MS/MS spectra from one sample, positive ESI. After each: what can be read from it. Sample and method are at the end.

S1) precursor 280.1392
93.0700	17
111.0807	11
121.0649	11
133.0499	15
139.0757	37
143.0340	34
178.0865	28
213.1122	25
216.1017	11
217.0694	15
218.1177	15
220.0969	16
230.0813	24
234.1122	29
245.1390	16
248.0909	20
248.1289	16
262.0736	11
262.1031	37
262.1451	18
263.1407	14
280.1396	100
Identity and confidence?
Ion formula probably C11H22NO7+. The call may need more than this one scan. Retention 3.5 min.

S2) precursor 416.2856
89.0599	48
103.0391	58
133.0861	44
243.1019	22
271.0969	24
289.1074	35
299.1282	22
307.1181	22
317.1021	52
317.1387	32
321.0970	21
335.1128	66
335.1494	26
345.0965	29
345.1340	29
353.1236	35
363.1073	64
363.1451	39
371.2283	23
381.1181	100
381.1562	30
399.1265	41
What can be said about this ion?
Ion C18H42NO9+, likely [M+NH4]+ of C18H38O9; structure open. Much of the strong signal is not assigned to this ion. Retention 3.5 min.

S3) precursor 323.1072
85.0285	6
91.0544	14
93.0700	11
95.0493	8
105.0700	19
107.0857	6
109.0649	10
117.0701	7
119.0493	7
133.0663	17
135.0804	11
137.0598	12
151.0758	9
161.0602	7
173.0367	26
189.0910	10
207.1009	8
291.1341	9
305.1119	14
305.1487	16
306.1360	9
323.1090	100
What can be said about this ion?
Low-mass fragments fit 151.0758 C9H11O2+, 137.0598 C8H9O2+, 135.0804 C9H11O+, 117.0701 C9H9+, 109.0649 C7H9O+, 107.0857 C8H11+, 105.0700 C8H9+, 95.0493 C6H7O+, 93.0700 C7H9+, 91.0544 C7H7+, 85.0285 C4H5O2+. Often a marker: 91.0544 (benzyl or tropylium); isomers are possible. Retention 3.6 min.

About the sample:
Source given for the study: Ocean Environmental Samples
Acquired on: Q Exactive
Study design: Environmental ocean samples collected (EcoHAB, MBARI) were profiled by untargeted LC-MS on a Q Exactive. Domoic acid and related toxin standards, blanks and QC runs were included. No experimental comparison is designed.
Method: Q Exactive
Title: 220420 EcoHABMBARI0421 EnvMetabOrbi
Accession: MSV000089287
